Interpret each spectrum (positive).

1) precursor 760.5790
"87.044","14" C4H7O2+
"89.059","100" C4H9O2+
"117.091","5" C6H13O2+
"131.070","6" C6H11O3+
"133.086","91"
"167.979","7"
"173.153","5" C10H21O2+
"175.096","5" C8H15O4+
"177.112","22" C8H17O4+
"221.139","7" C10H21O5+
"283.175","5" C12H27O7+
"503.307","4" C22H47O12+
"547.333","38" C24H51O13+
Interpretation: C38H82NO13+; most likely C38H78O13 as [M+NH4]+. No structure assigned. Class: Organooxygen compounds. Estimated probability 0.80. Elutes at 13.1 min.
Chance of each structure for C38H78O13 [M+NH4]+: 36% CCCCCCCCCCCCCCOCCOCCOCCOCCOCCOCCOCCOCCOCCOCCOCCOCCO | 3% CCCCCCCCCCCCC(C)OCCOCCOCCOCCOCCOCCOCCOCCOCCOCCOCCOCCO (in silico) | 61% other

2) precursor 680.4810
"89.059","13"
"133.085","8"
"383.140","9" C22H24O4P+
"439.203","38" C26H32O4P+
"495.265","100" C30H40O4P+ loss of C12H27N
"551.328","52" C34H48O4P+ loss of C8H19N
"607.391","36" C38H56O4P+ loss of C4H11N
"663.452","23" C42H64O4P+ loss of NH3
Interpretation: [M+NH4]+ of C42H63O4P; best candidate, uncertain: Tris(2,4-di-tert-butylphenyl)phosphate, CC(C)(C)c1ccc(OP(=O)(Oc2ccc(C(C)(C)C)cc2C(C)(C)C)Oc2ccc(C(C)(C)C)cc2C(C)(C)C)c(C(C)(C)C)c1. Class: Organic phosphoric acids and derivatives. Estimated probability 0.62. Elutes at 13.1 min.
Chance of each structure for C42H63O4P [M+NH4]+: 62% Tris(2,4-di-tert-butylphenyl)phosphate, CC(C)(C)c1ccc(OP(=O)(Oc2ccc(C(C)(C)C)cc2C(C)(C)C)Oc2ccc(C(C)(C)C)cc2C(C)(C)C)c(C(C)(C)C)c1 | 38% other

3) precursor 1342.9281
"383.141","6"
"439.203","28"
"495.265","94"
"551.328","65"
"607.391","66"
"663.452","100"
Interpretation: Ion formula probably C84H130NO8P2+. This ion alone may not settle the call. Some main peaks are unassigned, so the spectrum may be mixed. Elutes at 13.1 min.

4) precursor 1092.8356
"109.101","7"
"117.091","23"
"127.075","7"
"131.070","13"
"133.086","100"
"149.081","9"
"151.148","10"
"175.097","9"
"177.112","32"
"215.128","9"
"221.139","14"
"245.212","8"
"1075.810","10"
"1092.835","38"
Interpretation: By mass alone: 151.148 C11H19+, 131.070 C6H11O3+, 127.075 C7H11O2+, 117.091 C6H13O2+, 109.101 C8H13+. No confident formula. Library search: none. Elutes at 13.1 min.

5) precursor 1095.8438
"117.091","26" C6H13O2+
"131.071","15" C6H11O3+
"133.086","100"
"134.090","25"
"135.091","8"
"151.148","8" C11H19+
"175.097","10" C8H15O4+
"177.113","23"
"178.116","10"
"221.139","11"
"559.520","12"
"966.697","7"
"1078.824","11"
"1095.843","58" C58H120NaO16+ precursor
Interpretation: Ion formula probably C58H120NaO16+. This ion alone may not settle the call. Estimated probability 0.64. Elutes at 13.2 min.

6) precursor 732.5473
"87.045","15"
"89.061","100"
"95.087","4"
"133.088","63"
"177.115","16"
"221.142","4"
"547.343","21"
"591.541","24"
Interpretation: Ion formula probably C36H78NO13+. This scan alone may not settle the call. Elutes at 13.2 min.

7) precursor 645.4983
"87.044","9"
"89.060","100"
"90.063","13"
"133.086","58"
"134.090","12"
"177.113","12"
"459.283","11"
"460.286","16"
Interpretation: C32H70NO11+; most likely C32H66O11 as [M+NH4]+. No structure assigned. Class: Organooxygen compounds. The selected precursor is its M+1 isotope peak. Estimated probability 0.83. Elutes at 13.2 min.

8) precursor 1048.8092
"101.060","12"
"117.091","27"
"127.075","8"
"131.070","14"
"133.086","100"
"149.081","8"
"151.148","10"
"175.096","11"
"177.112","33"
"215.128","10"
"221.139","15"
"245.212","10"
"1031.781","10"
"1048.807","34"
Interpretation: Precursor loses NH3 to 1031.781. By mass alone: 151.148 C11H19+, 131.070 C6H11O3+, 127.075 C7H11O2+, 117.091 C6H13O2+. No confident formula. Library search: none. Elutes at 13.2 min.

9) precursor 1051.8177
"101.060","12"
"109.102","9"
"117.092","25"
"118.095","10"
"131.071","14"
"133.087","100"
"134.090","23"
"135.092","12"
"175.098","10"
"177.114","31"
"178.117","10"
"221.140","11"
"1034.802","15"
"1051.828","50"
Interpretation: By mass alone: 135.092 C8H11N2+, 109.102 C8H13+, 101.060 C5H9O2+. No confident formula. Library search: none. Elutes at 13.2 min.

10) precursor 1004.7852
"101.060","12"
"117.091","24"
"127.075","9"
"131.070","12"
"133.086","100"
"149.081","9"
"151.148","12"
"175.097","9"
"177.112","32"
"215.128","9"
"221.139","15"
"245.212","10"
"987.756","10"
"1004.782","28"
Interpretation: Precursor loses NH3 to 987.756. By mass alone: 151.148 C11H19+, 131.070 C6H11O3+, 127.075 C7H11O2+, 117.091 C6H13O2+, 101.060 C5H9O2+. No confident formula. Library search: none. Elutes at 13.3 min.

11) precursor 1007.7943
"101.060","14" C5H9O2+
"117.091","24" C6H13O2+
"118.095","10"
"131.070","14" C6H11O3+
"133.086","100"
"134.090","28"
"135.091","10"
"151.148","8" C11H19+
"177.113","30"
"178.116","13"
"221.139","12"
"222.143","8"
"990.769","12"
"1007.791","43" C54H112NaO14+ precursor
Interpretation: Ion formula probably C54H112NaO14+. This ion alone may not settle the call. Estimated probability 0.69. Elutes at 13.3 min.

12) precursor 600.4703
"87.044","6" C4H7O2+
"89.060","100" C4H9O2+
"133.086","62"
"177.112","13" C8H17O4+
"415.255","32" C18H39O10+ loss of C12H27N
Interpretation: [M+NH4]+ of C30H62O10; probably Polidocanol, CCCCCCCCCCCCOCCOCCOCCOCCOCCOCCOCCOCCOCCO or a near isomer. Class: Organooxygen compounds. Estimated probability 0.86. Elutes at 13.3 min.
Chance of each structure for C30H62O10 [M+NH4]+: 86% Polidocanol, CCCCCCCCCCCCOCCOCCOCCOCCOCCOCCOCCOCCOCCO | 14% other

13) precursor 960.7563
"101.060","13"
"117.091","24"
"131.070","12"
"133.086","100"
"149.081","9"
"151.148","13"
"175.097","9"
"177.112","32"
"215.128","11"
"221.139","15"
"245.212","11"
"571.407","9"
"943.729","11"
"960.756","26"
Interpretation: Precursor loses NH3 to 943.729. By mass alone: 151.148 C11H19+, 131.070 C6H11O3+, 117.091 C6H13O2+. No confident formula. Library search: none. Elutes at 13.4 min.

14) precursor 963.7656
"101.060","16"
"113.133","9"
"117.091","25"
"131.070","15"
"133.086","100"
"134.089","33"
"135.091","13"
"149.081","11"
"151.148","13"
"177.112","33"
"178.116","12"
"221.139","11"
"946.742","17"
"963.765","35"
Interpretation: By mass alone: 151.148 C11H19+, 131.070 C6H11O3+, 117.091 C6H13O2+, 113.133 C8H17+, 101.060 C5H9O2+. No confident formula. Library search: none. Elutes at 13.4 min.

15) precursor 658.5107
"87.044","9" C4H7O2+
"89.060","100" C4H9O2+
"133.086","65"
"177.112","14" C8H17O4+
"459.280","29" C20H43O11+ loss of C13H29N
Interpretation: C33H72NO11+; most likely C33H68O11 as [M+NH4]+. No structure assigned. Class: Organooxygen compounds. Estimated probability 0.78. Elutes at 13.4 min.
Chance of each structure for C33H68O11 [M+NH4]+: 23% C13-Alcohol-10-ethoxylate, CCCCCCCCCCCCCOCCOCCOCCOCCOCCOCCOCCOCCOCCOCCO | 20% CCCCCCCCCCCC(C)OCCOCCOCCOCCOCCOCCOCCOCCOCCOCCO | 5% CC(C)CCCCCCCCCCOCCOCCOCCOCCOCCOCCOCCOCCOCCOCCO | 52% other

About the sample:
Organism: Escherichia coli
Mass spectrometer: Orbitrap ID-X
Preparation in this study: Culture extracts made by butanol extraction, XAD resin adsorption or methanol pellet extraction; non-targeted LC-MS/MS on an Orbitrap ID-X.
Method: Orbitrap ID-X LC-MS/MS
Extract: XAD resin
Title: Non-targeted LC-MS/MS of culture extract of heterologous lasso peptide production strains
